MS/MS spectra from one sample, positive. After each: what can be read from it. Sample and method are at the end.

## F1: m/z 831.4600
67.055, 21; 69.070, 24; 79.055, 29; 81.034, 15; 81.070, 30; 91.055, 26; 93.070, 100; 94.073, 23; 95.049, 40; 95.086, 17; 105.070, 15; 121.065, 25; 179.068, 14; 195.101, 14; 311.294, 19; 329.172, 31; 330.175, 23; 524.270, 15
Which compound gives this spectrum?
Low-mass fragments fit 121.065 C8H9O+, 105.070 C8H9+, 95.086 C7H11+, 95.049 C6H7O+, 93.070 C7H9+, 91.055 C7H7+, 81.070 C6H9+, 81.034 C5H5O+, 79.055 C6H7+, 69.070 C5H9+, 67.055 C5H7+. No formula scored well. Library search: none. tR 8.3 min.

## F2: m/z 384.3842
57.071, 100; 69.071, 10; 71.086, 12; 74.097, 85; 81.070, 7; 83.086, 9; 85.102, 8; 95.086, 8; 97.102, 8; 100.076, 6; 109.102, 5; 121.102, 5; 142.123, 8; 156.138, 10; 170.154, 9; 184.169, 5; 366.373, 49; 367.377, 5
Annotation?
Low-mass fragments fit 170.154 C10H20NO+, 156.138 C9H18NO+, 142.123 C8H16NO+, 100.076 C5H10NO+, 97.102 C7H13+, 95.086 C7H11+, 85.102 C6H13+, 83.086 C6H11+, 81.070 C6H9+, 74.097 C4H12N+, 71.086 C5H11+, 69.071 C5H9+. No formula scored well. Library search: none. tR 8.4 min.

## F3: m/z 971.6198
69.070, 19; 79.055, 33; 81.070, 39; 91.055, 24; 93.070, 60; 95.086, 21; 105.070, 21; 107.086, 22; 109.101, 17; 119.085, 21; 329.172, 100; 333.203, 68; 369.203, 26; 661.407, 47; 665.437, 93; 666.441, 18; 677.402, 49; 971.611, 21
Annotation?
Low-mass fragments fit 119.085 C9H11+, 109.101 C8H13+, 107.086 C8H11+, 105.070 C8H9+, 95.086 C7H11+, 93.070 C7H9+, 91.055 C7H7+, 81.070 C6H9+, 79.055 C6H7+, 69.070 C5H9+. No formula scored well. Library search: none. tR 8.6 min.

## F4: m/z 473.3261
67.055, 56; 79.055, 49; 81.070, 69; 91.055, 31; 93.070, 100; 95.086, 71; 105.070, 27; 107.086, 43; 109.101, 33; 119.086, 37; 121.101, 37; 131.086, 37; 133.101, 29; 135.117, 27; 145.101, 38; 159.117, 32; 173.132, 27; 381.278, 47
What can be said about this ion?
Low-mass fragments fit 173.132 C13H17+, 159.117 C12H15+, 131.086 C10H11+, 119.086 C9H11+, 109.101 C8H13+, 107.086 C8H11+, 105.070 C8H9+, 95.086 C7H11+, 93.070 C7H9+, 91.055 C7H7+, 81.070 C6H9+, 79.055 C6H7+, 67.055 C5H7+. No formula scored well. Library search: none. tR 8.6 min.

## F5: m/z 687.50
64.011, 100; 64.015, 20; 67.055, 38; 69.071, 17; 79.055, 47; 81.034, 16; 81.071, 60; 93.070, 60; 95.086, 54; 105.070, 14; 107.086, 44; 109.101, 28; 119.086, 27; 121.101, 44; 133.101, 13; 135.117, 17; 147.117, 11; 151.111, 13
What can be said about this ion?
Low-mass fragments fit 119.086 C9H11+, 109.101 C8H13+, 107.086 C8H11+, 105.070 C8H9+, 95.086 C7H11+, 93.070 C7H9+, 81.071 C6H9+, 81.034 C5H5O+, 79.055 C6H7+, 69.071 C5H9+, 67.055 C5H7+. No formula scored well. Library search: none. tR 8.6 min.

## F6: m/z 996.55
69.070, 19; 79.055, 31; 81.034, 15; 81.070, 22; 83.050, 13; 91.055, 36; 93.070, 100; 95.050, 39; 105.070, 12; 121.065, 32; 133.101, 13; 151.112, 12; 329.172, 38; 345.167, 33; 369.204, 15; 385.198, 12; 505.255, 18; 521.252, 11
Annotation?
Low-mass fragments fit 151.112 C10H15O+, 121.065 C8H9O+, 105.070 C8H9+, 95.050 C6H7O+, 93.070 C7H9+, 91.055 C7H7+, 83.050 C5H7O+, 81.070 C6H9+, 81.034 C5H5O+, 79.055 C6H7+, 69.070 C5H9+. No formula scored well. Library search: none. tR 8.7 min.

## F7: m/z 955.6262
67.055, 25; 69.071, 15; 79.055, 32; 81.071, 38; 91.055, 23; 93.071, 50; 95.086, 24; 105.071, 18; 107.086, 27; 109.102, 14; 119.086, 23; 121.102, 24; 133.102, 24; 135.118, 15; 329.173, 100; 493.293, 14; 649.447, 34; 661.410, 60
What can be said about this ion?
Low-mass fragments fit 119.086 C9H11+, 109.102 C8H13+, 107.086 C8H11+, 105.071 C8H9+, 95.086 C7H11+, 93.071 C7H9+, 81.071 C6H9+, 79.055 C6H7+. No formula scored well. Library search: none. tR 8.8 min.

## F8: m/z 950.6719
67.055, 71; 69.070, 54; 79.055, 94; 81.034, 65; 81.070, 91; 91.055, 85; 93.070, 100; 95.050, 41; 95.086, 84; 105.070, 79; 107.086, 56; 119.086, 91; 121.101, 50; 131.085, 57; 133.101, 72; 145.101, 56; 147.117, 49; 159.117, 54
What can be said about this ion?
Low-mass fragments fit 159.117 C12H15+, 131.085 C10H11+, 119.086 C9H11+, 107.086 C8H11+, 105.070 C8H9+, 95.086 C7H11+, 95.050 C6H7O+, 93.070 C7H9+, 91.055 C7H7+, 81.070 C6H9+, 81.034 C5H5O+, 79.055 C6H7+, 69.070 C5H9+, 67.055 C5H7+. No formula scored well. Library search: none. tR 8.8 min.

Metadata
Organism: Euphorbiaceae
Instrument: Q-Exactive Plus
Preparation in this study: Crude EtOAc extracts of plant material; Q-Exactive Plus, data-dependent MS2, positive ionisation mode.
Setting: New Caledonia
Method: Q-Exactive Plus, ddMS2, positive mode
Extract: ethyl acetate
Material: plant crude extract
Dataset: New Caledonian Euphorbiaceae part1
MassIVE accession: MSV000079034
